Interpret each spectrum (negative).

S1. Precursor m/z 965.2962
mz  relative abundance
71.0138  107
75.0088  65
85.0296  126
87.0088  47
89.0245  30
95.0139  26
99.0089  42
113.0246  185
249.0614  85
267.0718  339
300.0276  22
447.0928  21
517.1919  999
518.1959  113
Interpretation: By mass alone: 113.0246 C5H5O3-, 85.0296 C4H5O2-, 75.0088 C2H3O3-, 71.0138 C3H3O2-. Often a marker: 113.0246 (hexuronic acid or hexose fragment); isomers are possible. Formula: undetermined. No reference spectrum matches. Energy setting: 27.5.

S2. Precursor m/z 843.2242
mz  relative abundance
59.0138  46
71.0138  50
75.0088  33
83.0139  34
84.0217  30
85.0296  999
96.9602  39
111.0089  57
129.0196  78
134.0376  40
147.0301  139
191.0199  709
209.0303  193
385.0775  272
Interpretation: By mass alone: 147.0301 C5H7O5-, 129.0196 C5H5O4-, 111.0089 C5H3O3-, 85.0296 C4H5O2-. Formula: undetermined. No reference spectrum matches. Energy setting: 27.5.

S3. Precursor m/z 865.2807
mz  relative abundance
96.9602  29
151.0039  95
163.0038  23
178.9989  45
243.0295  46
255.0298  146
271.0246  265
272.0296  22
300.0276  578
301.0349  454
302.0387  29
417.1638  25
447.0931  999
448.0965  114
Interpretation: Ion formula probably C40H49O21-. Energy setting: 27.5.
Peaks: 243.0295: C13H7O5-; 300.0276: C15H8O7-•; 301.0349: C15H9O7-; 447.0931: C21H19O11-

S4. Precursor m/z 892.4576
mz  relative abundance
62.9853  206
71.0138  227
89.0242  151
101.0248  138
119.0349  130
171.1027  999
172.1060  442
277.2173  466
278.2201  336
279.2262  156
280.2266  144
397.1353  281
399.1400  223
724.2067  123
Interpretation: By mass alone: 171.1027 C9H15O3-, 101.0248 C4H5O3-, 89.0242 C3H5O3-, 71.0138 C3H3O2-. Often a marker: 89.0242 (lactate); isomers are possible. Formula: undetermined. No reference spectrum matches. Energy setting: 27.5.

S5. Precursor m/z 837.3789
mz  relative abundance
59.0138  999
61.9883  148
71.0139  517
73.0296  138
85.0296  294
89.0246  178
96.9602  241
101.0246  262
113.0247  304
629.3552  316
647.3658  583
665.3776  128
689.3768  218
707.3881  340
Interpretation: By mass alone: 113.0247 C5H5O3-, 101.0246 C4H5O3-, 89.0246 C3H5O3-, 85.0296 C4H5O2-, 73.0296 C3H5O2-, 71.0139 C3H3O2-, 59.0138 C2H3O2-. Often a marker: 113.0247 (hexuronic acid or hexose fragment), 89.0246 (lactate); isomers are possible. Formula: undetermined. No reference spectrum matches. Energy setting: 27.5.

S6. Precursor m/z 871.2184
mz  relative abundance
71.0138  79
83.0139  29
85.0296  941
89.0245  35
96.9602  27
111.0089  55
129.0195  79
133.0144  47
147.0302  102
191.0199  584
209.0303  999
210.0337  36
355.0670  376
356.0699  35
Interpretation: By mass alone: 147.0302 C5H7O5-, 129.0195 C5H5O4-, 111.0089 C5H3O3-, 85.0296 C4H5O2-, 71.0138 C3H3O2-. Formula: undetermined. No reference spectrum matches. Energy setting: 27.5.

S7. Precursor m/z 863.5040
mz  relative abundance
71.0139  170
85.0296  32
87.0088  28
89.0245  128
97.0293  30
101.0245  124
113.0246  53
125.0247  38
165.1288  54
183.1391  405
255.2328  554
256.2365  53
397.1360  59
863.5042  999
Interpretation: Likely formula C43H76O17 ([M-H]-, ion C43H75O17-). Energy setting: 27.5.
Peaks: 71.0139: C3H3O2-; 85.0296: C4H5O2-; 87.0088: C3H3O3-; 89.0245: C3H5O3-; 97.0293: C5H5O2-; 101.0245: C4H5O3-; 113.0246: C5H5O3-; 125.0247: C6H5O3-; 165.1288: C11H17O-; 183.1391: C11H19O2-; 255.2328: C16H31O2-; 397.1360: C15H25O12-; 863.5042: precursor

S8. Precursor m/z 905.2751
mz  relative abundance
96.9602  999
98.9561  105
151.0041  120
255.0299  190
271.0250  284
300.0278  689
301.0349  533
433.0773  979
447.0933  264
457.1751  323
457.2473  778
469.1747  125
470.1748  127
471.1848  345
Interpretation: Formula: undetermined. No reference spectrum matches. Energy setting: 27.5.

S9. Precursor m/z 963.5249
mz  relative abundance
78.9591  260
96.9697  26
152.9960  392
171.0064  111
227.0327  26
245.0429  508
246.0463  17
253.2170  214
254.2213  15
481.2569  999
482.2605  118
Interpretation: Ion formula probably C44H85O18P2-. Energy setting: 27.5.
Peaks: 78.9591: O3P-; 152.9960: C3H6O5P-; 171.0064: C3H8O6P-; 245.0429: C6H14O8P-; 253.2170: C16H29O2-; 481.2569: C22H42O9P-

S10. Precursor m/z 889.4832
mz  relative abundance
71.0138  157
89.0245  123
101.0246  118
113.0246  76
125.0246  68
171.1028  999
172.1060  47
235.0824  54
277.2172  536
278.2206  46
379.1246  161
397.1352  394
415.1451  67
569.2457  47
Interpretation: Ion formula probably C44H73O18-. Energy setting: 27.5.
Peaks: 71.0138: C3H3O2-; 89.0245: C3H5O3-; 101.0246: C4H5O3-; 113.0246: C5H5O3-; 125.0246: C6H5O3-; 171.1028: C9H15O3-; 235.0824: C9H15O7-; 277.2172: C18H29O2-; 379.1246: C15H23O11-; 397.1352: C15H25O12-; 415.1451: C15H27O13-; 569.2457: C24H41O15-

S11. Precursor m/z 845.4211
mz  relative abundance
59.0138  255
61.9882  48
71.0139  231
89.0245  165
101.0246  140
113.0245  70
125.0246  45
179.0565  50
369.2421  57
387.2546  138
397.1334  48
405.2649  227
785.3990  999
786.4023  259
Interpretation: By mass alone: 113.0245 C5H5O3-, 101.0246 C4H5O3-, 89.0245 C3H5O3-, 71.0139 C3H3O2-, 59.0138 C2H3O2-. Often a marker: 89.0245 (lactate); isomers are possible. Formula: undetermined. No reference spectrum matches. Energy setting: 27.5.

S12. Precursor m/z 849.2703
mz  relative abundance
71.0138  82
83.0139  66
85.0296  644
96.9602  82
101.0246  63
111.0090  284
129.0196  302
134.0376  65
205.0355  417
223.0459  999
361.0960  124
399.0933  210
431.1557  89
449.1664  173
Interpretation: By mass alone: 129.0196 C5H5O4-, 111.0090 C5H3O3-, 101.0246 C4H5O3-, 85.0296 C4H5O2-, 83.0139 C4H3O2-, 71.0138 C3H3O2-. Formula: undetermined. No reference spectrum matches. Energy setting: 27.5.

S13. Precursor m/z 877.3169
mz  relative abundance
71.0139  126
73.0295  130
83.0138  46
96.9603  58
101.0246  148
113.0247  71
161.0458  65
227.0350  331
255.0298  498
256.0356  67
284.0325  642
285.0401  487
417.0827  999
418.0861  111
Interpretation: By mass alone: 161.0458 C6H9O5-, 113.0247 C5H5O3-, 101.0246 C4H5O3-, 73.0295 C3H5O2-, 71.0139 C3H3O2-. Formula: undetermined. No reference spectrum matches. Energy setting: 27.5.

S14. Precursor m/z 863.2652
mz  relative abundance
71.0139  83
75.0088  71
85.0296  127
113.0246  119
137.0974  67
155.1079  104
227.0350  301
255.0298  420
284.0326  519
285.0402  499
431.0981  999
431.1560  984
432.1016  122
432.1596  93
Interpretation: By mass alone: 155.1079 C9H15O2-, 137.0974 C9H13O-, 113.0246 C5H5O3-, 85.0296 C4H5O2-, 75.0088 C2H3O3-, 71.0139 C3H3O2-. Formula: undetermined. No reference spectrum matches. Energy setting: 27.5.

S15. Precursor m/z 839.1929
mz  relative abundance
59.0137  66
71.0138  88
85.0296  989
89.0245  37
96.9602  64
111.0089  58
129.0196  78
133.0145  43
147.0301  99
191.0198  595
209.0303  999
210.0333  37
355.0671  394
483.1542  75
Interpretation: By mass alone: 147.0301 C5H7O5-, 129.0196 C5H5O4-, 111.0089 C5H3O3-, 85.0296 C4H5O2-, 71.0138 C3H3O2-, 59.0137 C2H3O2-. Formula: undetermined. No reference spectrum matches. Energy setting: 27.5.

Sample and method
Organism listed for the study: Pithecellobium dulce
Acquired on: Q Exactive
Study: Reference metabolome of Pithecellobium dulce, several tissues, redundant spectra removed
